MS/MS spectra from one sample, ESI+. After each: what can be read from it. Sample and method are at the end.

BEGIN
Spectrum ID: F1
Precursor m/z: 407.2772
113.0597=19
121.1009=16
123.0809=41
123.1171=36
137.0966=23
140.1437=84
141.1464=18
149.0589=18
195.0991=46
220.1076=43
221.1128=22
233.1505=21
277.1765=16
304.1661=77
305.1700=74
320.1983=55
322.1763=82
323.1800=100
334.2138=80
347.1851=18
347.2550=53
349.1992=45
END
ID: Losses from the precursor: C2H4O2 to 347.2550. Small ions: 140.1437 C9H18N+, 123.1171 C9H15+. Retention time: 5.6 min.

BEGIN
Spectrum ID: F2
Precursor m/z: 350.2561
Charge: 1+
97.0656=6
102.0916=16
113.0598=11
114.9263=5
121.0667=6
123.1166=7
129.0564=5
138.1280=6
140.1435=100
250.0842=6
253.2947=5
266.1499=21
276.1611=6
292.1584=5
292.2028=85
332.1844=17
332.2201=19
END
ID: Small ions: 140.1435 C9H18N+, 138.1280 C9H16N+. Retention time: 5.6 min.

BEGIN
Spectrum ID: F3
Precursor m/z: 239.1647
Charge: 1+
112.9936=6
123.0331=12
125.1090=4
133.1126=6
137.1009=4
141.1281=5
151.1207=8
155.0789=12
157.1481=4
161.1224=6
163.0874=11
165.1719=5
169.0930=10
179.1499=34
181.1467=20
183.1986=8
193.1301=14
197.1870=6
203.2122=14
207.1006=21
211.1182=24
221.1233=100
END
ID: Composition C14H23O3+; not identified further. A better scan would help confirm this. Some main peaks are unassigned, so the spectrum may be mixed. Retention time: 5.5 min.

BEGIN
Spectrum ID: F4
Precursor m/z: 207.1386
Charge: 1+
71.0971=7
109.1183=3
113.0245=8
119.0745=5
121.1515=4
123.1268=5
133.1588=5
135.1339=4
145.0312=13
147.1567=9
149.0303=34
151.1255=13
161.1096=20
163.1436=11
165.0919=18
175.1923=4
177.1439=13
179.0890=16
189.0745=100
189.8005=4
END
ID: Composition C13H19O2+; not identified further. A better scan would help confirm this. Some main peaks are unassigned, so the spectrum may be mixed. Retention time: 5.6 min.

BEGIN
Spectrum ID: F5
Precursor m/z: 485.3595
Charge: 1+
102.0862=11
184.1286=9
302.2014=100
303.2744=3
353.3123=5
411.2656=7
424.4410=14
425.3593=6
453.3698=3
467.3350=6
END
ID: Composition C26H49N2O6+; not identified further. A better scan would help confirm this. Some main peaks are unassigned, so the spectrum may be mixed. Retention time: 5.4 min.

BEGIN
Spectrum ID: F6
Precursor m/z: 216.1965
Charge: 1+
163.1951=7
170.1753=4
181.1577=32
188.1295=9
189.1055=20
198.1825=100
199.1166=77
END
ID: Ion formula probably C12H26NO2+. Retention time: 5.6 min.

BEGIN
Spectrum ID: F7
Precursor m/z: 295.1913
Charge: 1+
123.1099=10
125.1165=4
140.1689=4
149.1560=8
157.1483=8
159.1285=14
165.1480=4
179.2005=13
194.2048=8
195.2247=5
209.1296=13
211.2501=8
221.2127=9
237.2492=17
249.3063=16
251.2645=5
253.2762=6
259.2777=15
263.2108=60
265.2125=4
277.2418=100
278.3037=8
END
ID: Composition C17H27O4+; not identified further. A better scan would help confirm this. Some main peaks are unassigned, so the spectrum may be mixed. Retention time: 5.7 min.

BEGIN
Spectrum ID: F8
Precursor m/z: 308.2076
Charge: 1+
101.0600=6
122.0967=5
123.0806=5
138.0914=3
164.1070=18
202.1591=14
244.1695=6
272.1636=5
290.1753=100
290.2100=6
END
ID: Tentative formulas, best first: C14H30NO6+ 0.61. If right, neutral C14H29NO6, [M+H]+. If C14H30NO6+: main product ions: 164.1070 C10H14NO+, 123.0806 C8H11O+, 122.0967 C8H12N+, 101.0600 C5H9O2+. Retention time: 5.4 min.

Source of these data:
Sample origin: Homo sapiens
Mass spectrometer: LTQ Orbitrap Velos
Time: 24 h
Material: primary lung fibroblasts
Method: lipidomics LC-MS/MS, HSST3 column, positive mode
Treatment: mock infection (control)
Dataset: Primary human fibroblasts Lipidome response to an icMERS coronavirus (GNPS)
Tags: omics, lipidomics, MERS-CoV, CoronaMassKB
